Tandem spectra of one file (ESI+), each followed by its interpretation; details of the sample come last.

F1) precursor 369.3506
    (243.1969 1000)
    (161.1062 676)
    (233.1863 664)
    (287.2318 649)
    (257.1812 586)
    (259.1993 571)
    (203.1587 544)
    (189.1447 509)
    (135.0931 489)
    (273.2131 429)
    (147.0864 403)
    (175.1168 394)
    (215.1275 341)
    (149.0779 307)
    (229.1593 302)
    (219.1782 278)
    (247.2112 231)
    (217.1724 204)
The ion is C27H45+. This scan alone may not settle the call. Some main peaks are unassigned, so the spectrum may be mixed. It comes off at 28.8 min.

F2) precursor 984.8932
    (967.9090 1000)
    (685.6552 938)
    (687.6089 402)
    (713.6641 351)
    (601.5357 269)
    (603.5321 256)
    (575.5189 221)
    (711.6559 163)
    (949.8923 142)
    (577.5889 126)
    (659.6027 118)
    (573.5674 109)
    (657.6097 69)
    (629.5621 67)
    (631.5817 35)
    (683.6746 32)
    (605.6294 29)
The ion is C63H118NO6+. It comes off at 28.8 min.

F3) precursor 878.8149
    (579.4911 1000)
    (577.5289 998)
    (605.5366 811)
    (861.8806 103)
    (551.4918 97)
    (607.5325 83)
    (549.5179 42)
Ion formula probably C55H108NO6+. It comes off at 28.5 min.

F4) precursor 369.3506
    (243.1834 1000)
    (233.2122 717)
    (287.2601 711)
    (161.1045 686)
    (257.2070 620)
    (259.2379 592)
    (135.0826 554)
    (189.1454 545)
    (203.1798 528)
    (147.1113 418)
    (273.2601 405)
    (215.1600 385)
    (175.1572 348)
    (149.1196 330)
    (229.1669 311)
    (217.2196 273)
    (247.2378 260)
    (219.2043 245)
The ion is C27H45+. This scan alone may not settle the call. Some main peaks are unassigned, so the spectrum may be mixed. It comes off at 28.4 min.

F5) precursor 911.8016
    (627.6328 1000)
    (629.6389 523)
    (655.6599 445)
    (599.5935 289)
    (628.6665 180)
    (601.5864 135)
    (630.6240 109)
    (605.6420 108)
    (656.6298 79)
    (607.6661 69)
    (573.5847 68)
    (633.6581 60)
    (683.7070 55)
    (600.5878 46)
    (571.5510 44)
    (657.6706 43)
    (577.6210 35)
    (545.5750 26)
The ion is C57H108NaO6+. This scan alone may not settle the call. It comes off at 28.9 min.

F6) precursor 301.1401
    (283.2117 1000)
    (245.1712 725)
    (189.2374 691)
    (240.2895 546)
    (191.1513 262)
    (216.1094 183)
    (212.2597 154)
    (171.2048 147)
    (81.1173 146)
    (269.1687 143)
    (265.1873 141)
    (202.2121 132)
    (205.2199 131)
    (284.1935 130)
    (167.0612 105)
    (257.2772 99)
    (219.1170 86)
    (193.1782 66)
Ion formula probably C16H22NaO4+. This scan alone may not settle the call. It comes off at 28.6 min.

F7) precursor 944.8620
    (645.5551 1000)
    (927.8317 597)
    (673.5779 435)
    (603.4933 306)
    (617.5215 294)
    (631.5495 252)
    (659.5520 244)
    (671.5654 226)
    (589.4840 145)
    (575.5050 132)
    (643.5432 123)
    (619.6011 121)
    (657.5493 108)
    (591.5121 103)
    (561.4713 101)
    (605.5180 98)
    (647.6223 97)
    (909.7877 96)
Ion formula probably C60H114NO6+. It comes off at 28.6 min.

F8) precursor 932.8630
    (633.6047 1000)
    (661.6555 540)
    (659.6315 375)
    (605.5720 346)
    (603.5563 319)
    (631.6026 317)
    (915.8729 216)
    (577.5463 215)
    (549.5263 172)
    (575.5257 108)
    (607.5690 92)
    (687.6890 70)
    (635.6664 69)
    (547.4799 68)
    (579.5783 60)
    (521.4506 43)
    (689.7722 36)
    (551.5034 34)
Ion formula probably C59H114NO6+. Likely class: Glycerolipids. Confidence 0.88. It comes off at 28.9 min.
Annotated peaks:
- 659.6315 C44H83O3+
- 631.6026 C42H79O3+
- 603.5563 C36H75O6+
- 575.5257 C34H71O6+

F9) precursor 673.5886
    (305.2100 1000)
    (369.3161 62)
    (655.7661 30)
The ion is C45H78NaO2+. This scan alone may not settle the call. Some main peaks are unassigned, so the spectrum may be mixed. It comes off at 28.9 min.

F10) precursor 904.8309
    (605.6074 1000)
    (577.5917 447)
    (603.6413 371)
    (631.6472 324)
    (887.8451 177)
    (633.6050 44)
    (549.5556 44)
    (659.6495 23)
Ion formula probably C57H110NO6+. This scan alone may not settle the call. It comes off at 28.3 min.

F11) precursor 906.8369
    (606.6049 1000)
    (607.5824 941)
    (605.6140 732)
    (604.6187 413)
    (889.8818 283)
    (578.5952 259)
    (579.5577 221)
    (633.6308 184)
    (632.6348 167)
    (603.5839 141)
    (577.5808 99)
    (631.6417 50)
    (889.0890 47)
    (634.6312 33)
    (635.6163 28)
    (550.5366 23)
Ion formula probably C57H110NO6+. What was isolated is the M+2 isotope of that ion. It comes off at 28.4 min.

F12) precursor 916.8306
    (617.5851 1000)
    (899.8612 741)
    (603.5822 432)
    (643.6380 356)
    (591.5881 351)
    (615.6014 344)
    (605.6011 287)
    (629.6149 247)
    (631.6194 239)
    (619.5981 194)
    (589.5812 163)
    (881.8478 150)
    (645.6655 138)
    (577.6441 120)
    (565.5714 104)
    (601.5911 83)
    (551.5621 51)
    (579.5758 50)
Ion formula probably C58H110NO6+. It comes off at 28.3 min.

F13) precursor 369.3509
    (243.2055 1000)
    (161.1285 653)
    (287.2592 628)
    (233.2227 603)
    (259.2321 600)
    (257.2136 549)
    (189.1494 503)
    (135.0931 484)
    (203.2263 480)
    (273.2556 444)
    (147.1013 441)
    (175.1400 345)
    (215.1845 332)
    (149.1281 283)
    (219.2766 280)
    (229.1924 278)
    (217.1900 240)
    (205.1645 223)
Ion formula probably C27H45+. This scan alone may not settle the call. Some main peaks are unassigned, so the spectrum may be mixed. It comes off at 28.9 min.

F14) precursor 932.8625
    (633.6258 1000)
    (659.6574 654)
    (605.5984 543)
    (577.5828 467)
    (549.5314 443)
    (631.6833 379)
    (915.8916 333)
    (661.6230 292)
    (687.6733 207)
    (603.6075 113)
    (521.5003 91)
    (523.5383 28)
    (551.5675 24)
Ion formula probably C59H114NO6+. This scan alone may not settle the call. It comes off at 28.7 min.

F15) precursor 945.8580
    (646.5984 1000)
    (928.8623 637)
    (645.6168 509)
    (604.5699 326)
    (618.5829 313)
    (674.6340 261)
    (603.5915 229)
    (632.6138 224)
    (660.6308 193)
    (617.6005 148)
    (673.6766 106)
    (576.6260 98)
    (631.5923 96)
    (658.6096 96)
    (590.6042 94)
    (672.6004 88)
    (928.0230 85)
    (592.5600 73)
Ion formula probably C59H113N2O6+. This ion alone may not settle the call. Confidence 0.78. It comes off at 28.5 min.
Annotated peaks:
- 674.6340 C43H82N2O3+•
- 660.6308 C43H82NO3+
- 646.5984 C38H80NO6+
- 645.6168 C43H81O3+
- 618.5829 C40H76NO3+

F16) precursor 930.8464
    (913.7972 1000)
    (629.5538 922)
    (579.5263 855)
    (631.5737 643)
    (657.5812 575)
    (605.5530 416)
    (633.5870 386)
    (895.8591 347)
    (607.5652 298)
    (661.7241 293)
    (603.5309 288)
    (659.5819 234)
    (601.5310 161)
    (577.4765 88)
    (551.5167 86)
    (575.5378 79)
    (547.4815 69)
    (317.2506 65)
The ion is C59H112NO6+. It comes off at 28.6 min.

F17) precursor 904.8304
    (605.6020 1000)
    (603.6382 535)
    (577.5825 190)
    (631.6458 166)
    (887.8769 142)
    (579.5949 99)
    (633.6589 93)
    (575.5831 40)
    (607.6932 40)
The ion is C57H110NO6+. This scan alone may not settle the call. It comes off at 28.5 min.

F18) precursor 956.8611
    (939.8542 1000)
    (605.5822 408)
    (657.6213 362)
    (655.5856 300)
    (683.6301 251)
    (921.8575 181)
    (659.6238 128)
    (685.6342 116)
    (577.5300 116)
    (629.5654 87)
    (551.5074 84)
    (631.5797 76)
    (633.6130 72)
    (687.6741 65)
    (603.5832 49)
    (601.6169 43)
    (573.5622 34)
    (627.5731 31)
Ion formula probably C61H114NO6+. It comes off at 28.6 min.

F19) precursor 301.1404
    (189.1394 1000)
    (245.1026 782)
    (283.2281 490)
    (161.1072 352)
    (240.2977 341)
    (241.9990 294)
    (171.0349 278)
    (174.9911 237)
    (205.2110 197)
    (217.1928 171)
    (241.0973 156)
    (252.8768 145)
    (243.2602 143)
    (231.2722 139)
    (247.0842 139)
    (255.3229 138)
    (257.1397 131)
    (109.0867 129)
Ion formula probably C16H22NaO4+. This scan alone may not settle the call. It comes off at 28.9 min.

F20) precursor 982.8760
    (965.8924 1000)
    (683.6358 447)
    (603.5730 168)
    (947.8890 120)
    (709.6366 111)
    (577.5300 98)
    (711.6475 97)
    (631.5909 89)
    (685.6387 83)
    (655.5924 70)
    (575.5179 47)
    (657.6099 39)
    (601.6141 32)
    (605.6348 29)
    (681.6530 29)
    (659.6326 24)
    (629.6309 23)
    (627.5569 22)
The ion is C63H116NO6+. This scan alone may not settle the call. Some main peaks are unassigned, so the spectrum may be mixed. It comes off at 28.5 min.

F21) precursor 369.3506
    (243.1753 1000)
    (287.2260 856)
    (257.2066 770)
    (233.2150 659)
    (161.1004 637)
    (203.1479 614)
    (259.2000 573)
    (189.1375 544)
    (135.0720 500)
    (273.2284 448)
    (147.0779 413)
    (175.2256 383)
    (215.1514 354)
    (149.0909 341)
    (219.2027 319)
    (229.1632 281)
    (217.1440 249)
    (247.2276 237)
Ion formula probably C27H45+. This scan alone may not settle the call. Some main peaks are unassigned, so the spectrum may be mixed. It comes off at 28.6 min.

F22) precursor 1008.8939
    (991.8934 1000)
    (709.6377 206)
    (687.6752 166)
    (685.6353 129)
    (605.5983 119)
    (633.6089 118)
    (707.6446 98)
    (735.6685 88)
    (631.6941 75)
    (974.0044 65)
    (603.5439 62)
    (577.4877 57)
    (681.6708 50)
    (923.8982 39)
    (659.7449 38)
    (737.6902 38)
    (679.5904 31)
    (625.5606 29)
Ion formula probably C65H118NO6+. Likely class: Glycerolipids. Confidence 0.88. It comes off at 28.7 min.
Annotated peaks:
- 991.8934 C65H117NO5+•
- 709.6377 C47H83NO3+•
- 685.6353 C42H85O6+

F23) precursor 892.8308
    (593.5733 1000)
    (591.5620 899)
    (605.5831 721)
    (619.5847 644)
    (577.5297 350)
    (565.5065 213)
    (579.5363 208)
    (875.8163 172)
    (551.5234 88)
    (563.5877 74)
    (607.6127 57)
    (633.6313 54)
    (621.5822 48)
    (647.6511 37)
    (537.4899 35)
Ion formula probably C56H110NO6+. This scan alone may not settle the call. It comes off at 28.6 min.

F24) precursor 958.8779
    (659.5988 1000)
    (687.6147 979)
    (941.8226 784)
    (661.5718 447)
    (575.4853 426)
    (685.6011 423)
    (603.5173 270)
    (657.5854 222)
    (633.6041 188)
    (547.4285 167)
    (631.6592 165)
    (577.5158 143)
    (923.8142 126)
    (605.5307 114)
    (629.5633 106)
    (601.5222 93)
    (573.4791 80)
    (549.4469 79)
The ion is C61H116NO6+. It comes off at 28.9 min.

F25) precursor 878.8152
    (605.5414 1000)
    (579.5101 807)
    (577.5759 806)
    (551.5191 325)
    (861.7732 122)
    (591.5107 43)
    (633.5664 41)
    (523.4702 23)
The ion is C55H108NO6+. It comes off at 28.3 min.

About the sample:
Species: Homo sapiens
Acquired on: LTQ Orbitrap Velos
Study design: Lipidomics of human cell lines to see how Zika virus infection changes host lipids, especially sphingolipids. Huh7 cells were mock or Zika infected for 24 and 48 h, HEK293T cells expressed ZIKV NS4B versus empty vector, and Huh7 cells were treated with sphingolipid synthesis inhibitors versus vehicle.
Strain: Huh7 cell line
Treatment: mock infection
Time: 48 h post infection
Material: cultured cells (lipid extract)
Method: positive ion mode lipidomics, LC-MS/MS
Data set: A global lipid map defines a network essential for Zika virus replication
